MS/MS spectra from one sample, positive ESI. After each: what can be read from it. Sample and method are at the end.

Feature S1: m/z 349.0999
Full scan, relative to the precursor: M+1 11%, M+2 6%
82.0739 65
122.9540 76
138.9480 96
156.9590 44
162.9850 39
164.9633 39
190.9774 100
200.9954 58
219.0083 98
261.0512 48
Formula: undetermined. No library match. Retention time: 21.9 min. CE 15.

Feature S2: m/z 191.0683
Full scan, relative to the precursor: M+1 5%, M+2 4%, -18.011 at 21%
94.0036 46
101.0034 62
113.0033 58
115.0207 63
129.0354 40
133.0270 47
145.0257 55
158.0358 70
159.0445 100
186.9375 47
Neutral losses: C2H6O to 145.0257. Formula: undetermined. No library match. Retention time: 24.8 min. CE 15.

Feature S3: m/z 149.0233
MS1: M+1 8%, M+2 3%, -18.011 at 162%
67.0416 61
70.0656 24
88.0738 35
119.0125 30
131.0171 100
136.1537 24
Neutral losses: CH2O to 119.0125. Formula: undetermined. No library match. Retention time: 24.1 min. CE 15.

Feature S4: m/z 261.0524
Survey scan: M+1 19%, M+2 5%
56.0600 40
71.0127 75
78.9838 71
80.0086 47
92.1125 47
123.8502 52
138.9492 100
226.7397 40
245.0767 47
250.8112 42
Formula: undetermined. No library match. Retention time: 21.5 min. CE 15.

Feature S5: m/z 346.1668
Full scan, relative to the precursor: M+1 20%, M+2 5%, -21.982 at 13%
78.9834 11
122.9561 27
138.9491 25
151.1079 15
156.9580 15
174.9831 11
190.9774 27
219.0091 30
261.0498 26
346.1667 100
Formula: undetermined. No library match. Retention time: 24.6 min. CE 15.

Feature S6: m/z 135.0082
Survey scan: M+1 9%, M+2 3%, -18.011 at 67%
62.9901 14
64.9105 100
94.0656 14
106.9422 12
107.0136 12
Neutral losses: CO to 107.0136. Formula: undetermined. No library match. Retention time: 24.3 min. CE 15.

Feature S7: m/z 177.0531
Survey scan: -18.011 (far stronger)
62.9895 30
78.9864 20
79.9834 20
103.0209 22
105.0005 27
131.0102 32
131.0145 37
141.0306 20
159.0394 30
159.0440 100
Neutral losses: 2 H2O to 141.0306, C2H6O to 131.0102. Formula: undetermined. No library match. Retention time: 24.3 min. CE 15.

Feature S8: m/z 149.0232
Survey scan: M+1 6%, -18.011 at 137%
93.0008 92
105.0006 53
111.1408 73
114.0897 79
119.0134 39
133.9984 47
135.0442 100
Best ion formula, uncertain: C8H5O3+. Much of the strong signal is not assigned to this ion. Retention time: 23.7 min. CE 15.

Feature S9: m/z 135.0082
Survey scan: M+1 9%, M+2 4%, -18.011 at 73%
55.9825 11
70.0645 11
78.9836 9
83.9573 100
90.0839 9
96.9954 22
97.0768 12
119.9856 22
Formula: undetermined. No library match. Retention time: 21.5 min. CE 15.

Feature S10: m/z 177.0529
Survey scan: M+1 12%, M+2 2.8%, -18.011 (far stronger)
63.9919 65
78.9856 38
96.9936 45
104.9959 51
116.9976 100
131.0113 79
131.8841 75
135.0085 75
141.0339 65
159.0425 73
Neutral losses: H2O to 159.0425, C2H6O to 131.0113. Formula: undetermined. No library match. Retention time: 23.3 min. CE 15.

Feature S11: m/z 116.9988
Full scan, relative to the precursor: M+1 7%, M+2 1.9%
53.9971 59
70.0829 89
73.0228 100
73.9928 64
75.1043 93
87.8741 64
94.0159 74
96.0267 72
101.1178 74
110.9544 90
Neutral losses: HNCO to 73.9928. Formula: undetermined. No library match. Retention time: 24.0 min. CE 15.

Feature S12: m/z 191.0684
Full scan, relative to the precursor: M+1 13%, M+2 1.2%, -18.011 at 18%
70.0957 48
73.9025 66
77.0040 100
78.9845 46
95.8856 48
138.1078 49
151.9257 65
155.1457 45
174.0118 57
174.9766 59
Formula: undetermined. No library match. Retention time: 23.1 min. CE 15.

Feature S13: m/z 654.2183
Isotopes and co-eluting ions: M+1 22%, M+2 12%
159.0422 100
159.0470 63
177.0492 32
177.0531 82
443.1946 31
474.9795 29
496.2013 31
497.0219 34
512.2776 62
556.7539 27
Formula: undetermined. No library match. Retention time: 23.9 min. CE 15.

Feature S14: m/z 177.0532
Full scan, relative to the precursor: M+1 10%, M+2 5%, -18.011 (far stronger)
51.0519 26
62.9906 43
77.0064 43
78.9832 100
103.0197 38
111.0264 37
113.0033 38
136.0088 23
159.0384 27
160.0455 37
Formula: undetermined. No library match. Retention time: 21.6 min. CE 15.

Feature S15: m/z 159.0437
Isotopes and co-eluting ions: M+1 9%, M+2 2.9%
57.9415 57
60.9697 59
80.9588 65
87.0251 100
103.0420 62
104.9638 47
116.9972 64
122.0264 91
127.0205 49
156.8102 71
Neutral losses: C3H6 to 116.9972. Formula: undetermined. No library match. Retention time: 24.0 min. CE 15.

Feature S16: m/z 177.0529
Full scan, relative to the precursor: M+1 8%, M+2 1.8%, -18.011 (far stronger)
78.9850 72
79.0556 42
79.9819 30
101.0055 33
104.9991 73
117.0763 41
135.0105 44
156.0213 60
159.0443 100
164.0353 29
Formula: undetermined. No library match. Retention time: 24.9 min. CE 15.

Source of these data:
Acquired on: Waters SYNAPT G2-S
